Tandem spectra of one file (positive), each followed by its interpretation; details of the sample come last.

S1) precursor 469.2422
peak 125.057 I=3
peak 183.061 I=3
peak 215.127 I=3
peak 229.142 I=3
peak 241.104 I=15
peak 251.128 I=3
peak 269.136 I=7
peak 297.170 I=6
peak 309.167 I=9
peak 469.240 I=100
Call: Ranked ion formulas (unconfirmed): C22H38NaO9+, score 0.08. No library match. RT 5.3 min.

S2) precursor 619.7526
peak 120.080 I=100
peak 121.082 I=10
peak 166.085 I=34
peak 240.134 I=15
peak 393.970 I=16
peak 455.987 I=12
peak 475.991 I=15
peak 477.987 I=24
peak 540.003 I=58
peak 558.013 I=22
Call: Reads as inorganic or metal-containing ion. This scan alone may not settle the call. RT 3.8 min.

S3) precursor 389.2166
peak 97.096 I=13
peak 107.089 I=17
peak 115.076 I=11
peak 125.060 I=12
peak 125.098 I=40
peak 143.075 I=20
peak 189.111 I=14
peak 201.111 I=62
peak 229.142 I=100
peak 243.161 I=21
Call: C19H33O8+; most likely C19H32O8 as [M+H]+. No structure assigned. This scan alone may not settle the call. RT 5.0 min.
Ranked candidates for C19H32O8 [M+H]+: CC(C)(COC(=O)CCCCCCCC(=O)O)COC(=O)CCCC(=O)O (in silico) (15%); none of these (85%)
Annotated peaks: 115.076: C6H11O2+; 125.060: C7H9O2+; 189.111: C9H17O4+; 201.111: C10H17O4+; 229.142: C12H21O4+; 243.161: C13H23O4+

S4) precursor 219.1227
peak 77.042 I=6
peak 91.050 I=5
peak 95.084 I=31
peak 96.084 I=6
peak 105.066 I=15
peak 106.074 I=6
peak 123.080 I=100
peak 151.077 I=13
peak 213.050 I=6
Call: Ranked ion formulas (unconfirmed): C10H19O5+, score 0.38. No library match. RT 2.9 min.

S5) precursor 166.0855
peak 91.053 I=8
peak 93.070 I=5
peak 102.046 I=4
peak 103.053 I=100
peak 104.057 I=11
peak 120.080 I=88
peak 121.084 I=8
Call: [M+H]+ of C9H11NO2; best candidate, uncertain: Phenylalanine, NC(Cc1ccccc1)C(=O)O. RT 0.5 min.
Ranked candidates for C9H11NO2 [M+H]+: Phenylalanine, NC(Cc1ccccc1)C(=O)O (68%); none of these (32%)
Annotated peaks: 91.053: C7H7+; 93.070: C7H9+; 103.053: C8H7+; 120.080: C8H10N+

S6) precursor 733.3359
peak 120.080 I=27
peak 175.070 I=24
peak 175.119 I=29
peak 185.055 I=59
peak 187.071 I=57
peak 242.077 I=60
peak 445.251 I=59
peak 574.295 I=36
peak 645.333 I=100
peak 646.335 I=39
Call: No confident formula. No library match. RT 3.2 min.

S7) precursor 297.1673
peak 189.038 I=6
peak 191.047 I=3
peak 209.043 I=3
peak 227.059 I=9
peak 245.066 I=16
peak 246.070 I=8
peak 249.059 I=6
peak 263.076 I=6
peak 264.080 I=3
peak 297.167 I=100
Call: Ion formula C14H26NaO5+; adduct and structure open. This ion alone may not settle the call. RT 4.6 min.

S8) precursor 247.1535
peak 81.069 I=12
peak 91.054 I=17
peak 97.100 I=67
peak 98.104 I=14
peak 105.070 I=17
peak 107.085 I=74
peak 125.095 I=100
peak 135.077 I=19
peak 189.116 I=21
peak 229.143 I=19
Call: [M+H]+ of C12H22O5; best candidate, uncertain: 9-(3-hydroxypropoxy)-9-oxononanoic acid, O=C(O)CCCCCCCC(=O)OCCCO. RT 3.9 min.
Ranked candidates for C12H22O5 [M+H]+: 9-(3-hydroxypropoxy)-9-oxononanoic acid, O=C(O)CCCCCCCC(=O)OCCCO (63%); 9-(2-hydroxypropoxy)-9-oxononanoic acid, CC(O)COC(=O)CCCCCCCC(=O)O (7%); none of these (30%)
Annotated peaks: 81.069: C6H9+; 91.054: C7H7+; 97.100: C7H13+; 105.070: C8H9+; 107.085: C8H11+; 125.095: C8H13O+; 229.143: C12H21O4+

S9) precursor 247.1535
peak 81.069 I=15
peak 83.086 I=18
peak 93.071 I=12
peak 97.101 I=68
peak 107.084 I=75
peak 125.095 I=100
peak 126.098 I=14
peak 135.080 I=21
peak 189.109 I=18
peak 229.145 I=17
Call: [M+H]+ of C12H22O5; best candidate, uncertain: 9-(3-hydroxypropoxy)-9-oxononanoic acid, O=C(O)CCCCCCCC(=O)OCCCO. RT 4.0 min.
Ranked candidates for C12H22O5 [M+H]+: 9-(3-hydroxypropoxy)-9-oxononanoic acid, O=C(O)CCCCCCCC(=O)OCCCO (63%); 9-(2-hydroxypropoxy)-9-oxononanoic acid, CC(O)COC(=O)CCCCCCCC(=O)O (7%); none of these (30%)
Annotated peaks: 81.069: C6H9+; 83.086: C6H11+; 93.071: C7H9+; 97.101: C7H13+; 107.084: C8H11+; 125.095: C8H13O+; 135.080: C9H11O+; 189.109: C9H17O4+; 229.145: C12H21O4+

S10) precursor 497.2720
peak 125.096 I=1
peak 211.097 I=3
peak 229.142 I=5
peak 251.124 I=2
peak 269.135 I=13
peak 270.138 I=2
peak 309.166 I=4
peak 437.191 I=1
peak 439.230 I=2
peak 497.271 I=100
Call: C24H42NaO9+; most likely C24H42O9 as [M+Na]+. No structure assigned. This ion alone may not settle the call. RT 5.7 min.
Annotated peaks: 125.096: C8H13O+; 211.097: C11H15O4+; 497.271: C24H42NaO9+ precursor

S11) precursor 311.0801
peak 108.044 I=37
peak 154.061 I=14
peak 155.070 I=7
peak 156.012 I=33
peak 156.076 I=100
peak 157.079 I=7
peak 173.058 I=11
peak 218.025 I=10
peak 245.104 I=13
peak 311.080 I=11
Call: [M+H]+ of C12H14N4O4S, probably Sulfadimethoxine, COc1cc(NS(=O)(=O)c2ccc(N)cc2)nc(OC)n1. RT 3.8 min.
Ranked candidates for C12H14N4O4S [M+H]+: Sulfadimethoxine, COc1cc(NS(=O)(=O)c2ccc(N)cc2)nc(OC)n1 (79%); sulphamoprine, COc1cc(OC)nc(NS(=O)(=O)c2ccc(N)cc2)n1 (9%); Sulfadoxine, COc1ncnc(NS(=O)(=O)c2ccc(N)cc2)c1OC (5%); none of these (7%)
Annotated peaks: 108.044: C6H6NO+; 154.061: C6H8N3O2+ (*Nc1cc(OC)nc(OC)n1); 155.070: C8H11O3+; 156.012: C6H6NO2S+ (*S(=O)(=O)c1ccc(N)cc1); 156.076: C6H10N3O2+ (*Nc1cc(OC)nc(OC)n1); 218.025: C11H8NO2S+; 245.104: C12H13N4O2+; 311.080: C12H15N4O4S+ precursor

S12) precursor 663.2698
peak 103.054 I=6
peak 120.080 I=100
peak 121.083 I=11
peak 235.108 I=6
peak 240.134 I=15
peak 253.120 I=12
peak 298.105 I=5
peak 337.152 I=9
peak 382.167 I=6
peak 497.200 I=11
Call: No confident formula. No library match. RT 3.6 min.

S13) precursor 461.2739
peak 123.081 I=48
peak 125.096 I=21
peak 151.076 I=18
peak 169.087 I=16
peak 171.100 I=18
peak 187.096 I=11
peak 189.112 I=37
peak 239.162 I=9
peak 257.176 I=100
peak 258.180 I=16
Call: C23H41O9+; most likely C23H40O9 as [M+H]+. No structure assigned. This scan alone may not settle the call. RT 5.1 min.
Annotated peaks: 123.081: C8H11O+; 125.096: C8H13O+; 151.076: C9H11O2+; 169.087: C9H13O3+; 171.100: C9H15O3+; 187.096: C9H15O4+; 189.112: C9H17O4+; 239.162: C14H23O3+; 257.176: C14H25O4+

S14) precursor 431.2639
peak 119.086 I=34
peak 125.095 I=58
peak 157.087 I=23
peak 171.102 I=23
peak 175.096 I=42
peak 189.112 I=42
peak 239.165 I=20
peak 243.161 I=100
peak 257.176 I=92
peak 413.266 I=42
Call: C22H39O8+; most likely C22H38O8 as [M+H]+. No structure assigned. RT 5.7 min.
Ranked candidates for C22H38O8 [M+H]+: CC(C)(COC(=O)CCCCCCCC(=O)O)COC(=O)CCCCCCC(=O)O (in silico) (19%); none of these (81%)
Annotated peaks: 119.086: C9H11+; 125.095: C8H13O+; 171.102: C9H15O3+; 175.096: C8H15O4+; 189.112: C9H17O4+; 239.165: C14H23O3+; 257.176: C14H25O4+

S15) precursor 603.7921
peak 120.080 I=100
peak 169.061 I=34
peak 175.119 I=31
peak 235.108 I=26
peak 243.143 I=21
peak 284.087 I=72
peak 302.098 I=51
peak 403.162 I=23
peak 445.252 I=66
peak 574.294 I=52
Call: No confident formula. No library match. RT 3.1 min.

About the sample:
Source: Homo sapiens
Instrument: maXis
Study design: Plasma from patients with Staphylococcus aureus infection was profiled by untargeted LC-MS/MS to find infection biomarkers.
Sample: material: plasma
Title: S aureus infection biomarkers
Accession: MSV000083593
